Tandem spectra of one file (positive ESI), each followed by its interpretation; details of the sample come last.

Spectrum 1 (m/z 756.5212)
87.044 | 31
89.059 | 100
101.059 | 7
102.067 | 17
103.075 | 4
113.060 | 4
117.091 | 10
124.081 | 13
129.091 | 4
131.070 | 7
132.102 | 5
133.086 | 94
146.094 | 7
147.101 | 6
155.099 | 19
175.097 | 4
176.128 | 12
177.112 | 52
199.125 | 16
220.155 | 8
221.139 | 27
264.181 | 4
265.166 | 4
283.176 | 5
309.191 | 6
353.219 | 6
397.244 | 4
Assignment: Fragments with one fitting formula: 147.101 C7H15O3+, 133.086 C6H13O3+, 131.070 C6H11O3+, 117.091 C6H13O2+, 89.059 C4H9O2+, 87.044 C4H7O2+. Ranked ion formulas (unconfirmed): C41H75NO9P+ 0.17. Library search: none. Elutes at 9.7 min.

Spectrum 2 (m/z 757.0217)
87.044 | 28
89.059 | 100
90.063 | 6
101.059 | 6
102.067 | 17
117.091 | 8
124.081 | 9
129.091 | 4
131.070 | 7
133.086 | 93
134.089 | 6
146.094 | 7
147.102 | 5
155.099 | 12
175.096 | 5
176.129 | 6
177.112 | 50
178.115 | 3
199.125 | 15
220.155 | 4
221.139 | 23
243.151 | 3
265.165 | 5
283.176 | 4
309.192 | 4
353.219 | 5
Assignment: Fragments with one fitting formula: 133.086 C6H13O3+, 117.091 C6H13O2+, 89.059 C4H9O2+, 87.044 C4H7O2+. No formula scored well. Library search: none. Elutes at 9.7 min.

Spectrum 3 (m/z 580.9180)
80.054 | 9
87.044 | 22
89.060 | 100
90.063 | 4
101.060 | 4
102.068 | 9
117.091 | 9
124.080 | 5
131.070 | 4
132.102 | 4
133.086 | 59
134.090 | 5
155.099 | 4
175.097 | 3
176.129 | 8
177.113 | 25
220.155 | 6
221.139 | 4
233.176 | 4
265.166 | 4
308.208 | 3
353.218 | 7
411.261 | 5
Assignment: Fragments with one fitting formula: 133.086 C6H13O3+, 117.091 C6H13O2+, 89.060 C4H9O2+, 87.044 C4H7O2+. No formula scored well. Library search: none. Elutes at 9.8 min.

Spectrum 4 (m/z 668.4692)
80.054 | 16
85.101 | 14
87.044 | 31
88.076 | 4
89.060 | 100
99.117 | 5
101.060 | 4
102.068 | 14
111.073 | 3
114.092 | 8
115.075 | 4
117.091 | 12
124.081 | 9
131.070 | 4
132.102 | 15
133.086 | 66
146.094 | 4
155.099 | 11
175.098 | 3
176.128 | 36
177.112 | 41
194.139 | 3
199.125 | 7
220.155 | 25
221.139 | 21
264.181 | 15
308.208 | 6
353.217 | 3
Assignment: Fragments with one fitting formula: 133.086 C6H13O3+, 132.102 C6H14NO2+, 117.091 C6H13O2+, 114.092 C6H12NO+, 89.060 C4H9O2+, 87.044 C4H7O2+, 85.101 C6H13+. No formula scored well. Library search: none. Elutes at 9.8 min.

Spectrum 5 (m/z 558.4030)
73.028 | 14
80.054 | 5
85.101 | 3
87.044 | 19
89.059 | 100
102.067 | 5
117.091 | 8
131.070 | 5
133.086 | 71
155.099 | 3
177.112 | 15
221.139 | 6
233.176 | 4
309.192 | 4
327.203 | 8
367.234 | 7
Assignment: Fragments with one fitting formula: 133.086 C6H13O3+, 117.091 C6H13O2+, 89.059 C4H9O2+, 87.044 C4H7O2+, 73.028 C3H5O2+. Ranked ion formulas (unconfirmed): C30H56NO8+ 0.21. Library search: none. Elutes at 9.8 min.

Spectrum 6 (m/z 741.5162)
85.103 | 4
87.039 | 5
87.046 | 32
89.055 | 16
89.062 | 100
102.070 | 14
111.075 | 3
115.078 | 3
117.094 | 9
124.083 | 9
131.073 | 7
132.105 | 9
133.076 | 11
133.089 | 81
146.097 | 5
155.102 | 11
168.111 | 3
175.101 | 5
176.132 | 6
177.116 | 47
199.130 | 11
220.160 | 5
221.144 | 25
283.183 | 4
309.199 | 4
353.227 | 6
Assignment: Fragments with one fitting formula: 146.097 C10H12N+, 133.076 C8H9N2+. No formula scored well. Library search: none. Elutes at 9.9 min.

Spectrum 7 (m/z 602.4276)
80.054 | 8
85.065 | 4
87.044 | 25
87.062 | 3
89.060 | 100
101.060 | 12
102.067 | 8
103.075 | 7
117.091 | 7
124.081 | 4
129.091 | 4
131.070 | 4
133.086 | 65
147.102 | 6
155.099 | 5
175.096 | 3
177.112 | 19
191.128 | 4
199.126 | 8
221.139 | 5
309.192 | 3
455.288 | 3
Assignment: Ranked ion formulas (unconfirmed): C32H60NO9+ 0.60. Assuming C32H60NO9+: fragment formulas: 147.102 C7H15O3+, 131.070 C6H11O3+, 129.091 C7H13O2+, 117.091 C6H13O2+, 103.075 C5H11O2+, 101.060 C5H9O2+, 87.044 C4H7O2+. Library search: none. Elutes at 9.8 min.

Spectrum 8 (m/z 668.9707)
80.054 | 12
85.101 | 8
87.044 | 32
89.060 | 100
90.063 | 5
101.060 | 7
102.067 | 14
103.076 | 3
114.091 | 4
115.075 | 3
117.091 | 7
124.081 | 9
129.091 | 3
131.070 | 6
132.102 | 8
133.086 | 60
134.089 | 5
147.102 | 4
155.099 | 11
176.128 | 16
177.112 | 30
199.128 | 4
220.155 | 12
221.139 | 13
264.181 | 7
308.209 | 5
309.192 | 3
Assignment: Fragments with one fitting formula: 133.086 C6H13O3+, 132.102 C6H14NO2+, 131.070 C6H11O3+, 117.091 C6H13O2+, 101.060 C5H9O2+, 89.060 C4H9O2+, 87.044 C4H7O2+, 85.101 C6H13+. No formula scored well. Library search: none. Elutes at 9.8 min.

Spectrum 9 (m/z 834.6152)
89.059 | 9 C4H9O2+
101.059 | 22 C5H9O2+
103.075 | 100 C5H11O2+
115.075 | 7 C6H11O2+
117.091 | 14 C6H13O2+
133.086 | 8 C6H13O3+
161.117 | 43 C8H17O3+
175.133 | 6 C9H19O3+
177.112 | 4
219.160 | 15 C11H23O4+
233.176 | 3
277.202 | 5 C14H29O5+
834.609 | 3 precursor
Assignment: Best ion formula, uncertain: C41H88NO15+. Elutes at 9.9 min.
Structure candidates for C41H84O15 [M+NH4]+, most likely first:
  CCOCC(O)COC(C)COC(C)COC(C)COC(C)COC(C)COC(C)COC(C)COC(C)COC(C)COC(C)COC(C)COC(C)CO (0.11)
  CC(O)COC(C)COC(C)COC(C)COC(C)COC(C)COC(C)COC(C)COC(C)COC(C)COC(C)COC(C)COC(C)COCCO (in silico) (0.09)
  CC(CO)OCC(C)OCC(C)OCC(C)OCC(C)OCC(C)OCC(C)OCC(C)OCC(C)OCC(C)OCC(C)OCC(C)OCC(C)OCCO (in silico) (0.04)
  not listed (0.76)

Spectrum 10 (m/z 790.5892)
87.044 | 8 C4H7O2+
89.060 | 17 C4H9O2+
97.065 | 8 C6H9O+
99.080 | 7 C6H11O+
101.096 | 6 C6H13O+
115.075 | 29 C6H11O2+
117.091 | 100 C6H13O2+
132.102 | 4
133.086 | 13 C6H13O3+
157.123 | 3
175.133 | 58 C9H19O3+
176.128 | 8 C8H18NO3+
177.112 | 5 C8H17O4+
220.154 | 5 C10H22NO4+
233.175 | 35 C12H25O4+
251.186 | 3
264.181 | 4
291.217 | 11 C15H31O5+
349.259 | 4 C18H37O6+
790.585 | 9 precursor
Assignment: [M+NH4]+ of C39H80O14; best candidate, uncertain: CC(O)COC(C)COC(C)COC(C)COC(C)COC(C)COC(C)COC(C)COC(C)COC(C)COC(C)COC(C)COC(C)CO. Likely class: Organooxygen compounds. Elutes at 9.8 min.
Structure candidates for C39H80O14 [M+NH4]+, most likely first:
  CC(O)COC(C)COC(C)COC(C)COC(C)COC(C)COC(C)COC(C)COC(C)COC(C)COC(C)COC(C)COC(C)CO (0.53)
  not listed (0.47)

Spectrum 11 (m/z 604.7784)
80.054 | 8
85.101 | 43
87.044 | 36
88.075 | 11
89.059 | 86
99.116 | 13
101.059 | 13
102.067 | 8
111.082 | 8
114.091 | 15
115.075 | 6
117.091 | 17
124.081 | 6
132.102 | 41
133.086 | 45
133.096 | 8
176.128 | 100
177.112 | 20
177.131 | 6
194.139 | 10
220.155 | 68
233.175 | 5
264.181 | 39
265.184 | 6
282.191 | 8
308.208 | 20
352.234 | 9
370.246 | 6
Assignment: Fragments with one fitting formula: 133.086 C6H13O3+, 132.102 C6H14NO2+, 117.091 C6H13O2+, 115.075 C6H11O2+, 114.091 C6H12NO+, 99.116 C7H15+, 89.059 C4H9O2+, 88.075 C4H10NO+, 87.044 C4H7O2+, 85.101 C6H13+. No formula scored well. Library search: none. Elutes at 9.7 min.

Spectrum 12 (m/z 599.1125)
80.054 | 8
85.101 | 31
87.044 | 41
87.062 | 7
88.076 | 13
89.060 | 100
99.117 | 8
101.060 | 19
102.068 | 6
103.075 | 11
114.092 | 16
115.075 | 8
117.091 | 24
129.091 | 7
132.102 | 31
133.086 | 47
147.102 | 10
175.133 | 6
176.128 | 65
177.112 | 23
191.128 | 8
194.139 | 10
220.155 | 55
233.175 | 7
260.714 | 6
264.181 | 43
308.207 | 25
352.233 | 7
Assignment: Fragments with one fitting formula: 147.102 C7H15O3+, 133.086 C6H13O3+, 132.102 C6H14NO2+, 129.091 C7H13O2+, 117.091 C6H13O2+, 115.075 C6H11O2+, 114.092 C6H12NO+, 103.075 C5H11O2+, 101.060 C5H9O2+, 99.117 C7H15+, 89.060 C4H9O2+, 88.076 C4H10NO+, 87.044 C4H7O2+, 85.101 C6H13+. No formula scored well. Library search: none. Elutes at 9.9 min.

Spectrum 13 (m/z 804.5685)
87.044 | 23 C4H7O2+
89.059 | 60 C4H9O2+
97.064 | 9 C6H9O+
101.060 | 5 C5H9O2+
102.067 | 3
103.075 | 31 C5H11O2+
104.079 | 4
113.060 | 5 C6H9O2+
115.075 | 18 C6H11O2+
117.091 | 30 C6H13O2+
129.090 | 5 C7H13O2+
131.070 | 100 C6H11O3+
132.073 | 28
133.075 | 7
133.086 | 46 C6H13O3+
147.102 | 4
171.174 | 4 C11H23O+
173.117 | 4 C9H17O3+
175.133 | 4
177.112 | 17 C8H17O4+
189.112 | 5 C9H17O4+
215.201 | 7 C13H27O2+
221.138 | 5 C10H21O5+
233.175 | 3
259.226 | 8 C15H31O3+
487.339 | 71
487.420 | 3
789.545 | 4
Assignment: Ion C39H82NO15+, likely [M+NH4]+ of C39H78O15; structure open. This scan alone may not settle the call. Elutes at 9.8 min.

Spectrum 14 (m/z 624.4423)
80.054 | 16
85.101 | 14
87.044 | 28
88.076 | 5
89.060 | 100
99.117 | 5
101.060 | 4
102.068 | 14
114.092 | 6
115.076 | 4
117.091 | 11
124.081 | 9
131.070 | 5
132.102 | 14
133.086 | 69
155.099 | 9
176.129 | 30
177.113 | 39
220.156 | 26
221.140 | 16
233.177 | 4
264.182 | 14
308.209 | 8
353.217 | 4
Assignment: Fragments with one fitting formula: 133.086 C6H13O3+, 132.102 C6H14NO2+, 117.091 C6H13O2+, 114.092 C6H12NO+, 89.060 C4H9O2+, 88.076 C4H10NO+, 87.044 C4H7O2+, 85.101 C6H13+. No formula scored well. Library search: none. Elutes at 9.8 min.

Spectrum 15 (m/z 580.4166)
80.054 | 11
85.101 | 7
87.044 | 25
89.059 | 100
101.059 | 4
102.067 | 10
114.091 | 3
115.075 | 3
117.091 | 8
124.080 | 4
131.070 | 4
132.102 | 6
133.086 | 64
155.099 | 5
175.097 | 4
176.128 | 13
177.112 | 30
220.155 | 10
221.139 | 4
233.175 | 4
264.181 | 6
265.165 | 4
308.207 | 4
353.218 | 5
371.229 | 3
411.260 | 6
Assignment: Fragments with one fitting formula: 89.059 C4H9O2+, 87.044 C4H7O2+, 85.101 C6H13+. No formula scored well. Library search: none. Elutes at 9.8 min.

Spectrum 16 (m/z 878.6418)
101.060 | 12 C5H9O2+
103.075 | 4 C5H11O2+
115.075 | 8 C6H11O2+
117.091 | 19 C6H13O2+
129.091 | 11 C7H13O2+
131.107 | 5 C7H15O2+
133.085 | 7 C6H13O3+
147.101 | 100 C7H15O3+
175.133 | 7 C9H19O3+
205.144 | 62 C10H21O4+
233.174 | 4 C12H25O4+
263.185 | 13 C13H27O5+
443.314 | 9 C28H43O4+
444.318 | 11
457.331 | 9 C29H45O4+
458.334 | 11
878.636 | 8 precursor
Assignment: Best ion formula, uncertain: C43H92NO16+. Elutes at 9.8 min.
Structure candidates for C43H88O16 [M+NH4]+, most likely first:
  CC(CO)OCC(C)OCC(C)OCC(C)OCC(C)OCC(C)OCC(C)OCC(C)OCC(C)OCC(C)OCC(C)OCC(C)OCC(C)OCCOCCO (in silico) (0.11)
  COCC(O)COC(C)COC(C)COC(C)COC(C)COC(C)COC(C)COC(C)COC(C)COC(C)COC(C)COC(C)COC(C)COC(C)CO (0.04)
  not listed (0.85)

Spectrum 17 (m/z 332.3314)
91.054 | 100 C7H7+
240.269 | 38 C16H34N+ loss of C7H8
332.331 | 49 precursor
Assignment: Tentatively Benzyl-dimethyl-tetradecylammonium, CCCCCCCCCCCCCC[N+](C)(C)Cc1ccccc1 or a related isomer (C23H42N, [M]+). Elutes at 9.8 min.
Structure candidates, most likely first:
  Benzyl-dimethyl-tetradecylammonium, CCCCCCCCCCCCCC[N+](C)(C)Cc1ccccc1 as [M]+ (0.60)
  Piptamine(antibiotic), CCCCCCCCCCCCCCCN(C)Cc1ccccc1 as [M+H]+ (0.06)
  N-benzylhexadecan-1-amine, CCCCCCCCCCCCCCCCNCc1ccccc1 as [M+H]+ (0.03)
  not listed (0.31)

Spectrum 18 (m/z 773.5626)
87.044 | 9 C4H7O2+
89.059 | 15 C4H9O2+
97.065 | 11 C6H9O+
99.080 | 7 C6H11O+
101.096 | 4
115.075 | 30 C6H11O2+
117.091 | 100 C6H13O2+
133.086 | 12 C6H13O3+
175.133 | 44 C9H19O3+
176.128 | 7
220.155 | 8
233.175 | 27 C12H25O4+
264.181 | 4
291.217 | 5 C15H31O5+
Assignment: [M+H]+ of C39H80O14; best candidate, uncertain: CC(O)COC(C)COC(C)COC(C)COC(C)COC(C)COC(C)COC(C)COC(C)COC(C)COC(C)COC(C)COC(C)CO. Likely class: Organooxygen compounds. Elutes at 9.9 min.
Structure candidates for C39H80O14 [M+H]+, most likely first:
  CC(O)COC(C)COC(C)COC(C)COC(C)COC(C)COC(C)COC(C)COC(C)COC(C)COC(C)COC(C)COC(C)CO (0.62)
  not listed (0.38)

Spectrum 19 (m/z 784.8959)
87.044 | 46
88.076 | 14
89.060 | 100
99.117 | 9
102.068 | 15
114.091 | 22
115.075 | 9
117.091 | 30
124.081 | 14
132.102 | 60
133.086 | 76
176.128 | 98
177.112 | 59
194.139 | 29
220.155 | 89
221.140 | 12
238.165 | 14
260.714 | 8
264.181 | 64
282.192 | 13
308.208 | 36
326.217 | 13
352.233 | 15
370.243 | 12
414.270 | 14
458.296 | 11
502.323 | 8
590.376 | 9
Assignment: Fragments with one fitting formula: 133.086 C6H13O3+, 132.102 C6H14NO2+, 117.091 C6H13O2+, 115.075 C6H11O2+, 114.091 C6H12NO+, 99.117 C7H15+, 89.060 C4H9O2+, 88.076 C4H10NO+, 87.044 C4H7O2+. No formula scored well. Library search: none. Elutes at 9.9 min.

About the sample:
Organism or sample type: Burkholderia
Mass spectrometer: Orbitrap ID-X
Study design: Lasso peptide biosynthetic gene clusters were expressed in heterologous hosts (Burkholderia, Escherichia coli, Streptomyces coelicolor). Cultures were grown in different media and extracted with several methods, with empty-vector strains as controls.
Sample metadata: medium: 2S4G; method: Orbitrap ID-X LC-MS/MS; extract: XAD resin
Project: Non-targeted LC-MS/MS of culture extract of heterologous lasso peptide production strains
